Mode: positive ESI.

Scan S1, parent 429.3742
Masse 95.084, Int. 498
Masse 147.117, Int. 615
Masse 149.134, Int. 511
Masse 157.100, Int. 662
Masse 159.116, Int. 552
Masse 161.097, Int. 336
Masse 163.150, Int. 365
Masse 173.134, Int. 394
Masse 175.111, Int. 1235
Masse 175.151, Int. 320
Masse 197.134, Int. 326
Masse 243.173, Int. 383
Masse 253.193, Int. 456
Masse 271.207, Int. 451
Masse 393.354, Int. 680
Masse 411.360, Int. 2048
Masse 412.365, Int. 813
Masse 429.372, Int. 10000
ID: Likely formula C29H48O2 ([M+H]+, ion C29H49O2+). Estimated probability 0.78. Retention 563 s.
Annotated peaks: 429.372 C29H49O2+ precursor; 411.360 C29H47O+ (H2O lost); 393.354 C29H45+ (2 H2O lost); 271.207 C19H27O+; 243.173 C17H23O+; 197.134 C15H17+; 175.111 C12H15O+; 173.134 C13H17+; 163.150 C12H19+; 161.097 C11H13O+; 159.116 C12H15+; 157.100 C12H13+; 149.134 C11H17+; 147.117 C11H15+
Ranked candidates for C29H48O2 [M+H]+: CCC(CCC(C)C1CCC2C3C(=O)C=C4CC(O)CCC4(C)C3CCC12C)C(C)C, p=0.12; CCC(CCC(C)C1CCC2C3C(C=O)=C4CC(O)CCC4(C)C3CCC12C)C(C)C, p=0.08; Stigmastane-3,6-dione, CCC(CCC(C)C1CCC2C3CC(=O)C4CC(=O)CCC4(C)C3CCC12C)C(C)C, p=0.04; something else, p=0.76

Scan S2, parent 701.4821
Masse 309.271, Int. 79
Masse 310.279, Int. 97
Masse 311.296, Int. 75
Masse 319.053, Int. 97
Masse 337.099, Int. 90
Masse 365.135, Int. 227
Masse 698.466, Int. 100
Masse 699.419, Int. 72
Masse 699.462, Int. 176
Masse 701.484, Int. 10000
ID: Ion formula probably C36H70NaO11+. This scan alone may not settle the call. Retention 506 s.

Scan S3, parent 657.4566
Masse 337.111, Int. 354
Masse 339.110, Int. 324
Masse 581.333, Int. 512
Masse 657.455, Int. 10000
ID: Ion formula C34H66NaO10+; adduct and structure open. This scan alone may not settle the call. Retention 510 s.

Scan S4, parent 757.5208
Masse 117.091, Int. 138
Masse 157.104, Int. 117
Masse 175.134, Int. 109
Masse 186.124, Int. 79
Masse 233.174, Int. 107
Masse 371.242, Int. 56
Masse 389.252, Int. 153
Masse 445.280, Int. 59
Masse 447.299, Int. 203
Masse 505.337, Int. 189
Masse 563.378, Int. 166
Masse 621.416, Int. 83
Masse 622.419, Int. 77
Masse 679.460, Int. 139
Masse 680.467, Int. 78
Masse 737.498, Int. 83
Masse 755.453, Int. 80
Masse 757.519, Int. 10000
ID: Ion formula probably C42H75N2NaO6P+. Another ion of the same compound would help confirm this. Estimated probability 0.81. Retention 563 s.
Annotated peaks: 757.519 C42H75N2NaO6P+ precursor; 186.124 C11H17NNa+; 117.091 C6H13O2+

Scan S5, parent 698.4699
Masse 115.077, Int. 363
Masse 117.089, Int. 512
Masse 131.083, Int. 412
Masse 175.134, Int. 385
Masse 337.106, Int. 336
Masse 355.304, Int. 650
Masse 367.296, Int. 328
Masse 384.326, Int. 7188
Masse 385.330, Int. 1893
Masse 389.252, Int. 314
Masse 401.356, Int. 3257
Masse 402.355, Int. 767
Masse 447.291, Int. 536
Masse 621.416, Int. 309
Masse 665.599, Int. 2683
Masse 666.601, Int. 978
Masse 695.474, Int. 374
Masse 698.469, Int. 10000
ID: Ion formula probably C38H69NO8P+. This scan alone may not settle the call. Estimated probability 0.66. Retention 544 s.
Annotated peaks: 698.469 C38H69NO8P+ precursor; 447.291 C23H44O6P+; 402.355 C23H48NO4+; 384.326 C26H42NO+; 367.296 C19H44O4P+; 355.304 C25H39O+; 175.134 C9H19O3+; 115.077 C6H11O2+

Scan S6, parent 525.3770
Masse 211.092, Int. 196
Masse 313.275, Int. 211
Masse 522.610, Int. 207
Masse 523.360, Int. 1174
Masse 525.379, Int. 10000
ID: Ion formula probably C28H54NaO7+. This scan alone may not settle the call. Retention 511 s.

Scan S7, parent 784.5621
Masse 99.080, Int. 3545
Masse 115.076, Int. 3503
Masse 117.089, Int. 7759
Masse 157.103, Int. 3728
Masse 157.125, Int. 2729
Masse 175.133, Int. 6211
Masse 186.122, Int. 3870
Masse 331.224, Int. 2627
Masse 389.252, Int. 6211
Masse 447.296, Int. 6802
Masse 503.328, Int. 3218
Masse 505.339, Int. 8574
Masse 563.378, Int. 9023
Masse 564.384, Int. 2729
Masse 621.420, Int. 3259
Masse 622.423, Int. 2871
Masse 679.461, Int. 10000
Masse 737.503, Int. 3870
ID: Ion formula probably C44H83NO6PS+. This scan alone may not settle the call. Retention 577 s.

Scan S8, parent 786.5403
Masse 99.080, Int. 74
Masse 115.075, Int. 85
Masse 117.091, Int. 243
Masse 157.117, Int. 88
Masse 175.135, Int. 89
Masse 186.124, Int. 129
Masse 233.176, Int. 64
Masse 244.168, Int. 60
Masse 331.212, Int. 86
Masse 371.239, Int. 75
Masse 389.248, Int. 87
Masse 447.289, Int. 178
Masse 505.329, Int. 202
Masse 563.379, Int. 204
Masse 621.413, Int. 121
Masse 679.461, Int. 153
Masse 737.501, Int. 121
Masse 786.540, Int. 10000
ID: Probably PC O-36:6, C44H78NO7P, as [M+Na]+. Another ion of the same compound would help confirm this. Estimated probability 0.74. Retention 577 s.
Annotated peaks: 786.540 C44H78NNaO7P+ precursor; 233.176 C12H25O4+; 186.124 C11H17NNa+; 175.135 C9H19O3+; 117.091 C6H13O2+; 115.075 C6H11O2+; 99.080 C6H11O+

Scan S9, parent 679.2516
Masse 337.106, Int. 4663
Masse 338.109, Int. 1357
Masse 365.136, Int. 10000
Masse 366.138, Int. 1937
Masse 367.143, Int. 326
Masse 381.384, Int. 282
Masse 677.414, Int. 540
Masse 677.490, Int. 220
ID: Ranked ion formulas (unconfirmed): C40H39O10+ (84% of fragment height); C38H40NaO10+ (84% of fragment height). Retention 583 s.

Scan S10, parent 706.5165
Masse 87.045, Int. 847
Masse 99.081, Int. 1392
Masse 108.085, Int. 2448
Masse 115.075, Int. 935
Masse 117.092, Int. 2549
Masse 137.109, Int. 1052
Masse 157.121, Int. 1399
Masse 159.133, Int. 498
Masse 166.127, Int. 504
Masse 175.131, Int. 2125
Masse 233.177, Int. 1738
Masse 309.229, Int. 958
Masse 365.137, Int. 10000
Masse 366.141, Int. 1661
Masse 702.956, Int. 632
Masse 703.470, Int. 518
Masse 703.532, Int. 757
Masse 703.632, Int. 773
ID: Ion formula probably C41H73NO6P+. Another ion of the same compound would help confirm this. Retention 551 s.

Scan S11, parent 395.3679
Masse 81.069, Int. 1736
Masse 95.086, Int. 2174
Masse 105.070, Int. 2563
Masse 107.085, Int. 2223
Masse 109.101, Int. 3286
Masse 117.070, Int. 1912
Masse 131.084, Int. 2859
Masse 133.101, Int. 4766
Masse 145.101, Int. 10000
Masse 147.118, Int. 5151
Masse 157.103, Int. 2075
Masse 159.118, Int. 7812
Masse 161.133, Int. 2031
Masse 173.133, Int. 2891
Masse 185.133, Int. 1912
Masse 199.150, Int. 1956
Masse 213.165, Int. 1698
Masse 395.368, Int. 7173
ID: Likely formula C29H50O2 ([M+H-2H2O]+, ion C29H47+). Estimated probability 0.89. Retention 553 s.
Annotated peaks: 395.368 C29H47+ precursor; 213.165 C16H21+; 199.150 C15H19+; 185.133 C14H17+; 173.133 C13H17+; 161.133 C12H17+; 159.118 C12H15+; 157.103 C12H13+; 147.118 C11H15+; 145.101 C11H13+; 133.101 C10H13+; 131.084 C10H11+; 117.070 C9H9+; 109.101 C8H13+; 107.085 C8H11+; 105.070 C8H9+; 95.086 C7H11+; 81.069 C6H9+

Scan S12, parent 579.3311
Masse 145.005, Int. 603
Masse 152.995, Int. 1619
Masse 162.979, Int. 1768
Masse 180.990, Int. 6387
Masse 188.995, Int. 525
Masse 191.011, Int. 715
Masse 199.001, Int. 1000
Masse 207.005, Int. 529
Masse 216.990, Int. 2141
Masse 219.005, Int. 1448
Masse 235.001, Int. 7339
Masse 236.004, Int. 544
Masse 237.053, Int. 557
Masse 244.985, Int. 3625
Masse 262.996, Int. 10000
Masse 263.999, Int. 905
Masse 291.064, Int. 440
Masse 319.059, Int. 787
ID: Likely formula C28H51O10P ([M+H]+, ion C28H52O10P+). This scan alone may not settle the call. Estimated probability 0.80. Retention 494 s.
Annotated peaks: 244.985 C8H6O7P+; 219.005 C7H8O6P+; 216.990 C7H6O6P+; 207.005 C6H8O6P+; 188.995 C6H6O5P+; 180.990 C4H6O6P+; 162.979 C4H4O5P+; 152.995 C3H6O5P+; 145.005 C5H6O3P+
Ranked candidates for C28H51O10P [M+H]+: CCCCOC(=O)CC(C(=O)OCCCC)P(=O)(OCCCC)C(CC(=O)OCCCC)C(=O)OCCCC (in silico), p=0.13; something else, p=0.87

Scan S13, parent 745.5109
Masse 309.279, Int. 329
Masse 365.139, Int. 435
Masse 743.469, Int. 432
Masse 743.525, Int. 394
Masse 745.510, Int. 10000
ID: Ion formula C38H74NaO12+; adduct and structure open. Another ion of the same compound would help confirm this. Retention 507 s.

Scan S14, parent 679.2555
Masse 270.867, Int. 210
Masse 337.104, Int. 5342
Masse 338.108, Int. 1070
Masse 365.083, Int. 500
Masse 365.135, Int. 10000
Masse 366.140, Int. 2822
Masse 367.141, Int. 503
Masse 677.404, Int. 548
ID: Ranked ion formulas (unconfirmed): C33H43O15+ (89% of fragment height); C40H39O10+ (89% of fragment height); C31H44NaO15+ (89% of fragment height). Retention 615 s.

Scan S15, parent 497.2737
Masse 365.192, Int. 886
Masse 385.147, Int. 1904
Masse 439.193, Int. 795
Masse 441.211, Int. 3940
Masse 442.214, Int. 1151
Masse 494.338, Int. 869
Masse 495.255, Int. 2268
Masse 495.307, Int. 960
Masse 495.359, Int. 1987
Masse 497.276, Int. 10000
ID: Ion formula probably C28H43NaO4P+. Another ion of the same compound would help confirm this. Much of the strong signal is not assigned to this ion. Retention 489 s.

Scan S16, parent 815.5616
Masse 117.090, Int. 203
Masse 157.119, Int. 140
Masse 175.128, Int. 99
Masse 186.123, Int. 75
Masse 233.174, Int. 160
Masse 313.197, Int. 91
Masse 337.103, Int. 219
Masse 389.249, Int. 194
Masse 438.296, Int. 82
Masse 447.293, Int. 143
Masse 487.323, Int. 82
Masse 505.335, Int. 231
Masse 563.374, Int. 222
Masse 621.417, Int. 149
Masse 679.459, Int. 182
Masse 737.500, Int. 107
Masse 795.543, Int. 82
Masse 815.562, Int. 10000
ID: Ion formula probably C46H81NaO8P+. Another ion of the same compound would help confirm this. Estimated probability 0.60. Retention 585 s.
Annotated peaks: 815.562 C46H81NaO8P+ precursor; 233.174 C12H25O4+; 117.090 C6H13O2+

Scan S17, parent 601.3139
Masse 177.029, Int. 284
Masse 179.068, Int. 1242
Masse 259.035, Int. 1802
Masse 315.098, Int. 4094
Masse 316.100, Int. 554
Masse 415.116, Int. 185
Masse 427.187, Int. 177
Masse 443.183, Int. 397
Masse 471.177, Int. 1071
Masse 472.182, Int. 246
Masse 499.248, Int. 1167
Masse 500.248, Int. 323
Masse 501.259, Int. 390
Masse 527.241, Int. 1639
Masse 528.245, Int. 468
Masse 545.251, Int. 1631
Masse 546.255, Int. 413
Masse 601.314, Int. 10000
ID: Likely formula C28H51O10P ([M+Na]+, ion C28H51NaO10P+). This scan alone may not settle the call. Estimated probability 0.78. Retention 492 s.
Annotated peaks: 601.314 C28H51NaO10P+ precursor; 545.251 C24H43NaO10P+ (C4H8 lost); 527.241 C24H41NaO9P+ (C4H10O lost); 471.177 C20H33NaO9P+; 443.183 C19H33NaO8P+; 427.187 C19H33NaO7P+; 415.116 C16H25NaO9P+; 179.068 C8H12NaO3+; 177.029 C4H11NaO4P+

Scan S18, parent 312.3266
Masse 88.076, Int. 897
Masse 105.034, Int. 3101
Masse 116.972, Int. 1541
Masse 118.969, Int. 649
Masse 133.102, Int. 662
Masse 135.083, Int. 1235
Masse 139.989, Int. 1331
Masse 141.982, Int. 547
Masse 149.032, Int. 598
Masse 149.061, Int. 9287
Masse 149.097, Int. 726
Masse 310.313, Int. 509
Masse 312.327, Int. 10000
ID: Ion formula C20H42NO+; adduct and structure open. This scan alone may not settle the call. Much of the strong signal is not assigned to this ion. Retention 533 s.

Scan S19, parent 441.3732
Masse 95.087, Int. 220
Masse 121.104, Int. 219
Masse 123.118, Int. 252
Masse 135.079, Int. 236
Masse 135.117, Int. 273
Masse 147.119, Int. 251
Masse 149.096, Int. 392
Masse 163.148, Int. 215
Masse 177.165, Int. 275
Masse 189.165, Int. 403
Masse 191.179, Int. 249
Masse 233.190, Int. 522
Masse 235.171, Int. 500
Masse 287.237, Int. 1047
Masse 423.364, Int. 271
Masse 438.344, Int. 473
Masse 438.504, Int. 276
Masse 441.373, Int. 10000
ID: Likely formula C30H48O2 ([M+H]+, ion C30H49O2+). This scan alone may not settle the call. Estimated probability 0.71. Retention 535 s.
Annotated peaks: 441.373 C30H49O2+ precursor; 423.364 C30H47O+ (H2O lost); 287.237 C20H31O+; 235.171 C15H23O2+; 233.190 C16H25O+; 191.179 C14H23+; 189.165 C14H21+; 177.165 C13H21+; 163.148 C12H19+; 149.096 C10H13O+; 147.119 C11H15+; 135.117 C10H15+; 135.079 C9H11O+; 123.118 C9H15+; 95.087 C7H11+
Ranked candidates for C30H48O2 [M+H]+: 11-oxo-alpha-amyrin, CC1CCC2(C)CCC3(C)C(=CC(=O)C4C5(C)CCC(O)C(C)(C)C5CCC43C)C2C1C, p=0.12; 11-oxo-beta-amyrin, CC1(C)CCC2(C)CCC3(C)C(=CC(=O)C4C5(C)CCC(O)C(C)(C)C5CCC43C)C2C1, p=0.10; something else, p=0.78

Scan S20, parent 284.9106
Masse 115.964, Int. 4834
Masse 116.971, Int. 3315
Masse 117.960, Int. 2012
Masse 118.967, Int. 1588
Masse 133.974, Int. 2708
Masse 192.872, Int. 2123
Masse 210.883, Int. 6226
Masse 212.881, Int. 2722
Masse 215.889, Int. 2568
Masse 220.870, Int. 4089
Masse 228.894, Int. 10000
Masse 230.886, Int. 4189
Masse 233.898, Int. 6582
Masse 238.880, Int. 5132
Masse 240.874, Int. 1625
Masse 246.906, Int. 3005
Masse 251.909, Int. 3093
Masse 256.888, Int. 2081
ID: Reads as inorganic or metal-containing ion. Estimated probability 0.80. Retention 625 s.

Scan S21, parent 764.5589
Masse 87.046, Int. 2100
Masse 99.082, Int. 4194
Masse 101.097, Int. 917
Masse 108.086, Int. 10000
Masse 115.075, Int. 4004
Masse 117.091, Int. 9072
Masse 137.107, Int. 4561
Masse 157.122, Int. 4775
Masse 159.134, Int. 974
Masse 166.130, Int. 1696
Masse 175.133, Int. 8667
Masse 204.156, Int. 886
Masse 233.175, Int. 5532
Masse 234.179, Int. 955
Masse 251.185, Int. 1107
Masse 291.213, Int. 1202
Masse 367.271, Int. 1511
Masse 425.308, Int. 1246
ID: Ion formula probably C44H79NO7P+. This scan alone may not settle the call. Estimated probability 0.70. Retention 575 s.
Annotated peaks: 291.213 C22H27+; 233.175 C12H25O4+; 175.133 C9H19O3+; 157.122 C9H17O2+; 117.091 C6H13O2+; 115.075 C6H11O2+; 101.097 C6H13O+; 99.082 C6H11O+; 87.046 C4H7O2+

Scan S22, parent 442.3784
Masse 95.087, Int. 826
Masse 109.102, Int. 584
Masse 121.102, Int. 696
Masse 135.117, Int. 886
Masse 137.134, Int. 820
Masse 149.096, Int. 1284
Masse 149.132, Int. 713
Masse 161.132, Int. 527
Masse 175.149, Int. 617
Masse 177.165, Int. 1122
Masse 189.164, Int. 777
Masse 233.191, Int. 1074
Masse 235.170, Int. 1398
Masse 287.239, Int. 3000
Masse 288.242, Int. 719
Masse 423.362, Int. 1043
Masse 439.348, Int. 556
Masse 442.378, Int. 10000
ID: Ion formula probably C30H49O2+. The selected precursor is its M+1 isotope peak. Estimated probability 0.79. Retention 533 s.

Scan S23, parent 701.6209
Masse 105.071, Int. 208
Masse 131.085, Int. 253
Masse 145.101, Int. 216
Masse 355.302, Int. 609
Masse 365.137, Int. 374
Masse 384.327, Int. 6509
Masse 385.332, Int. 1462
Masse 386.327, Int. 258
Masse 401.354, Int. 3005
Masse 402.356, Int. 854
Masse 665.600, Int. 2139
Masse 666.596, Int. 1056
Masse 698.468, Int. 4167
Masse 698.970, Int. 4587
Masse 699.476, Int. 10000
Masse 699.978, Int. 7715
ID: Ion formula probably C44H81N2O4+. Much of the strong signal is not assigned to this ion. Retention 544 s.

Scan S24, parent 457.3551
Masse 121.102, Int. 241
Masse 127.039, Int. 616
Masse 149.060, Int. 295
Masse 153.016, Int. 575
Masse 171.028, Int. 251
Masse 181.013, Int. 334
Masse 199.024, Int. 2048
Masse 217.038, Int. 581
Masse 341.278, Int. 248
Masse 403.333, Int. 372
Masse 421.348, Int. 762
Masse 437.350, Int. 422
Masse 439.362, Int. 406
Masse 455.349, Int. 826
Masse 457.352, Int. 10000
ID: Losses from the precursor: HF to 437.350. Fragments with one fitting formula: 121.102 C9H13+. Retention 491 s.

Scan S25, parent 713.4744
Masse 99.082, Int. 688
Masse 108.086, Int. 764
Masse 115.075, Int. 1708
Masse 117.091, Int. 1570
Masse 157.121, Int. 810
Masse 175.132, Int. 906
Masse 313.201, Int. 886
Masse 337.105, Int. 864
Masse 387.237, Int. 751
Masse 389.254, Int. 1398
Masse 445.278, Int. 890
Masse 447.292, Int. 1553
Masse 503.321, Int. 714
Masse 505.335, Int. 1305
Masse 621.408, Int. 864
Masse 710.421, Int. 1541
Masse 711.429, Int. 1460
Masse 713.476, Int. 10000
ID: Fragments with one fitting formula: 99.082 C6H11O+. Retention 558 s.

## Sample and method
Source: Homo sapiens
Mass spectrometer: maXis
Preparation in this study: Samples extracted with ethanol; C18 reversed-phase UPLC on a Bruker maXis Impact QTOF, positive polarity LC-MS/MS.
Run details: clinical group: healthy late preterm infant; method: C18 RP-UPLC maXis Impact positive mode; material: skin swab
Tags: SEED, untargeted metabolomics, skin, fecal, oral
